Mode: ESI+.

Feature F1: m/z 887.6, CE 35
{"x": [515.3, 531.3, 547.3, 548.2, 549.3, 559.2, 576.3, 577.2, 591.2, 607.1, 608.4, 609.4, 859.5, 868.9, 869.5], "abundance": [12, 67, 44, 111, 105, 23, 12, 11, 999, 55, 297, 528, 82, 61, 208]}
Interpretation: Best ion formula, uncertain: C55H75N4O6+. This spectrum alone may not be enough to confirm it. RT 3035 s.

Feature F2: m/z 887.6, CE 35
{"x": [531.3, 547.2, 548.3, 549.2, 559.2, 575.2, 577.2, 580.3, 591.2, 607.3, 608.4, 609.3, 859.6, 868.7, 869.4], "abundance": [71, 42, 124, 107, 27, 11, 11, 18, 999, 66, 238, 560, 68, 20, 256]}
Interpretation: Best ion formula, uncertain: C55H75N4O6+. This spectrum alone may not be enough to confirm it. RT 3021 s.

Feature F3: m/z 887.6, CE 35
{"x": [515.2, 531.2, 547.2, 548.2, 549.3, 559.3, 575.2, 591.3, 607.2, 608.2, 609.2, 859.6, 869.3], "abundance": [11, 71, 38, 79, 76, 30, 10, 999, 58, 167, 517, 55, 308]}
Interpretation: Best ion formula, uncertain: C55H75N4O6+. This spectrum alone may not be enough to confirm it. RT 3049 s.

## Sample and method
Source given for the study: Spinacia oleracea
Acquired on: LTQ-FT (Thermo Fisher Scientific)
Sample: tissue: leaf; organism: Spinacia oleracea; cultivar: Nihon
Title: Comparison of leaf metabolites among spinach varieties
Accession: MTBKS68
